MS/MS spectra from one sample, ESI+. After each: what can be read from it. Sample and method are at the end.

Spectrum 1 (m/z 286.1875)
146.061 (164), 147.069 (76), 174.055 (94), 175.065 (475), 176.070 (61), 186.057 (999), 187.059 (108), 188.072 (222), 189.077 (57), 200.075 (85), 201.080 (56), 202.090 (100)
Reads as calcium adduct ion (CaC15H29NNa+). Confidence 0.79. Observed at 293 s.

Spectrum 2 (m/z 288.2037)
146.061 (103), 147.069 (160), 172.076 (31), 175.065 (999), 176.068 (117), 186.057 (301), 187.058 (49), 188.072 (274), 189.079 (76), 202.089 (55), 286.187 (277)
Reads as magnesium adduct ion (MgC14H29N2ONa+). Confidence 0.58. Observed at 287 s.

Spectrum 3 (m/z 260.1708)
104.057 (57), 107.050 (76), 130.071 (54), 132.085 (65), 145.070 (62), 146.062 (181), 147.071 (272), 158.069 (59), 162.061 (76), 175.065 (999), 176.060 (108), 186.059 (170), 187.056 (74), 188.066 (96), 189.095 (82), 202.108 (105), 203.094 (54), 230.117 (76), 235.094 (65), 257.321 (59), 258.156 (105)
Reads as calcium adduct ion (CaC15H26N+). A better scan would help confirm this. Confidence 0.64. Observed at 285 s.

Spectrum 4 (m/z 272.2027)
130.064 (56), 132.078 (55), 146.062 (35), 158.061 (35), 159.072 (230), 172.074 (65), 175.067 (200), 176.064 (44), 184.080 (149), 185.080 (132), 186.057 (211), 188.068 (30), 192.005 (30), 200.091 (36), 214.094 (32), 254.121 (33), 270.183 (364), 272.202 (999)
Best ion formula, uncertain: C18H26NO+. A better scan would help confirm this. Observed at 283 s.

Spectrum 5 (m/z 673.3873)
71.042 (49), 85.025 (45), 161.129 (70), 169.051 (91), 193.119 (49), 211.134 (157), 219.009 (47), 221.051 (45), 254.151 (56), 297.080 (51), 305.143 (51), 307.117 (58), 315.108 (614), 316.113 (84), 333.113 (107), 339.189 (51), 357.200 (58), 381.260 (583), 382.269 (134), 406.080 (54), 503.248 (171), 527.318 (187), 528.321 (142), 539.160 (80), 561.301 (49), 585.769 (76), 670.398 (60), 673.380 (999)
[M+Na]+ of C32H58O13; a weak lead is Rha-Rha-C10-C10, CCCCCCCC(CC(=O)O)OC(=O)CC(CCCCCCC)OC1OC(C)C(O)C(O)C1OC1OC(C)C(O)C(O)C1O or something close to it. Class: Fatty Acyls. Confidence 0.63. Observed at 289 s.
Peaks:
673.380: precursor
527.318: C26H48NaO9+ (loss of C6H10O4)
211.134: C12H19O3+
193.119: C10H18NaO2+
169.051: C8H9O4+
85.025: C2H6NaO2+
Ranked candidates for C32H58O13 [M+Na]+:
Rha-Rha-C10-C10, CCCCCCCC(CC(=O)O)OC(=O)CC(CCCCCCC)OC1OC(C)C(O)C(O)C1OC1OC(C)C(O)C(O)C1O: 63%
CCCCCCCC(CC(=O)O)OC(=O)CC(CCCCCCC)OC1OC(C)C(O)C(OC2OC(C)C(O)C(O)C2O)C1O: 6%
CCCCCCCC(CC(=O)O)OC(=O)CC(CCCCCCC)OC1(OC2OC(C)C(O)C(O)C2O)COC(C)C(O)C1O: 5%
CCCCCC(C)C(CC(=O)O)OC(=O)CC(OC1OC(C)C(O)C(O)C1OC1OC(C)C(O)C(O)C1O)C(C)CCCCC: 4%
not listed: 22%

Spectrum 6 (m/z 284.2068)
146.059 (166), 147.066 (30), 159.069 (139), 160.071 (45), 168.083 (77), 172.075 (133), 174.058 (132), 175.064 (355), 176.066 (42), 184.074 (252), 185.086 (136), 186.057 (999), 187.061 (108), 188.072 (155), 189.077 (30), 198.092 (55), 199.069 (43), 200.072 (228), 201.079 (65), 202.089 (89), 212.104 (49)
Reads as calcium adduct ion (CaC15H32O2+). A better scan would help confirm this. Confidence 0.72. Observed at 285 s.

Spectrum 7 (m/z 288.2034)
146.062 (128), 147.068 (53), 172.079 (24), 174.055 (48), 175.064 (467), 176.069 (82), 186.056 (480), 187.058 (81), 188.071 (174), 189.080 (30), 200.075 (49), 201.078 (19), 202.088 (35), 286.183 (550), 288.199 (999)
Reads as calcium adduct ion (CaC17H30N+). Confidence 0.56. Observed at 291 s.

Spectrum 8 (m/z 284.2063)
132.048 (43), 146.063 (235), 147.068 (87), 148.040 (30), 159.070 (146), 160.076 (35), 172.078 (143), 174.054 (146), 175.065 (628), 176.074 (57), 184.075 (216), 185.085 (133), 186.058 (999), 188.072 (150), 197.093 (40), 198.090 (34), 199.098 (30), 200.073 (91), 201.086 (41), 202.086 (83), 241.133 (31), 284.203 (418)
Reads as calcium adduct ion (CaC13H30N3O+). Confidence 0.91. Observed at 281 s.

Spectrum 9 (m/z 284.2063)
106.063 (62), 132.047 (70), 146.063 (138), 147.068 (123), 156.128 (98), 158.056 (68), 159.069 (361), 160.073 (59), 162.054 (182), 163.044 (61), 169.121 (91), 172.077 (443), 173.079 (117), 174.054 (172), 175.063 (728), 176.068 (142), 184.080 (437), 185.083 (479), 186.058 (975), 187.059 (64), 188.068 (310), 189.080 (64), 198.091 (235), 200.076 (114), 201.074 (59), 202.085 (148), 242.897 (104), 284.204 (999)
Reads as calcium adduct ion (CaC13H30N3O+). Confidence 0.91. Observed at 275 s.

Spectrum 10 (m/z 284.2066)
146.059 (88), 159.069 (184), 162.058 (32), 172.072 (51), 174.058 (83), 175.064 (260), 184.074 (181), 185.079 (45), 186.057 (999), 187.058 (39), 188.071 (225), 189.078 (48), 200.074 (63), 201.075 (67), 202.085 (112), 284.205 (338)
Reads as calcium adduct ion (CaC15H32O2+). A better scan would help confirm this. Confidence 0.75. Observed at 283 s.

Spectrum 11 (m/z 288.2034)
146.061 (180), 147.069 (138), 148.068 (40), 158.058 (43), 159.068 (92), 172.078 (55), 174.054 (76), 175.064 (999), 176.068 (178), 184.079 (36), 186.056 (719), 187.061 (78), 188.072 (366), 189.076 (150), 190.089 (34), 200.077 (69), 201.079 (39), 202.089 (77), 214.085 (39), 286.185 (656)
Reads as calcium adduct ion (CaC17H30N+). Confidence 0.56. Observed at 282 s.

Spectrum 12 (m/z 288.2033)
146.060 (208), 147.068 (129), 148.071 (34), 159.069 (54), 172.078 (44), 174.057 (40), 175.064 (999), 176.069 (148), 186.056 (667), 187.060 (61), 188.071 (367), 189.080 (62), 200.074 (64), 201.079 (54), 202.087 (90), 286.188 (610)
Reads as magnesium adduct ion (MgC14H29N2ONa+). Confidence 0.58. Observed at 285 s.

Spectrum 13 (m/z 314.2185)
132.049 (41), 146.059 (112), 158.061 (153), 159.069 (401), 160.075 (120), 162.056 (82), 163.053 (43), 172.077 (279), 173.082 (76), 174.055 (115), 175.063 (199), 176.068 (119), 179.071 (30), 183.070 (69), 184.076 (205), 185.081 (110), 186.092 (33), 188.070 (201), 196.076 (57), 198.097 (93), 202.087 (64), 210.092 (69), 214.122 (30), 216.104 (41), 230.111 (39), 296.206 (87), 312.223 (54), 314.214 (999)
Reads as calcium adduct ion (CaC17H33NNa+). Confidence 0.66. Observed at 285 s.

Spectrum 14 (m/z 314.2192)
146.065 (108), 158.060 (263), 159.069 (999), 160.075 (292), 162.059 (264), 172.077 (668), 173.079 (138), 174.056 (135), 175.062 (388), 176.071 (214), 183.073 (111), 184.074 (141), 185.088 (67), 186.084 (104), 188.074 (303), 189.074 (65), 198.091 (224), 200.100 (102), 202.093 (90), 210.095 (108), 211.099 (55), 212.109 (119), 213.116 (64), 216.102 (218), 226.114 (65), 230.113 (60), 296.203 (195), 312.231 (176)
Reads as calcium adduct ion (CaC17H33NNa+). Confidence 0.66. Observed at 287 s.

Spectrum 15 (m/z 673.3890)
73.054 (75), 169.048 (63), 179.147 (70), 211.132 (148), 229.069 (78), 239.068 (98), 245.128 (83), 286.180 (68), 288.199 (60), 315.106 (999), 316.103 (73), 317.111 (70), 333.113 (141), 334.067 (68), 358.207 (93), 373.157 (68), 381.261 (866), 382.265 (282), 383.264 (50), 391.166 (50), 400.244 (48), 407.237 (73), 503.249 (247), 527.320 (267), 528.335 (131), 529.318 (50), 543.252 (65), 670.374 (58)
[M+Na]+ of C32H58O13; a weak lead is Rha-Rha-C10-C10, CCCCCCCC(CC(=O)O)OC(=O)CC(CCCCCCC)OC1OC(C)C(O)C(O)C1OC1OC(C)C(O)C(O)C1O or something close to it. Class: Fatty Acyls. Confidence 0.63. Observed at 291 s.
Peaks:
407.237: C21H36NaO6+
Ranked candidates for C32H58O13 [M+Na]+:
Rha-Rha-C10-C10, CCCCCCCC(CC(=O)O)OC(=O)CC(CCCCCCC)OC1OC(C)C(O)C(O)C1OC1OC(C)C(O)C(O)C1O: 63%
CCCCCCCC(CC(=O)O)OC(=O)CC(CCCCCCC)OC1OC(C)C(O)C(OC2OC(C)C(O)C(O)C2O)C1O: 6%
CCCCCCCC(CC(=O)O)OC(=O)CC(CCCCCCC)OC1(OC2OC(C)C(O)C(O)C2O)COC(C)C(O)C1O: 5%
CCCCCC(C)C(CC(=O)O)OC(=O)CC(OC1OC(C)C(O)C(O)C1OC1OC(C)C(O)C(O)C1O)C(C)CCCCC: 4%
not listed: 22%

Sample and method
Source: Pseudomonas aeruginosa
Mass spectrometer: microTOF LC
Study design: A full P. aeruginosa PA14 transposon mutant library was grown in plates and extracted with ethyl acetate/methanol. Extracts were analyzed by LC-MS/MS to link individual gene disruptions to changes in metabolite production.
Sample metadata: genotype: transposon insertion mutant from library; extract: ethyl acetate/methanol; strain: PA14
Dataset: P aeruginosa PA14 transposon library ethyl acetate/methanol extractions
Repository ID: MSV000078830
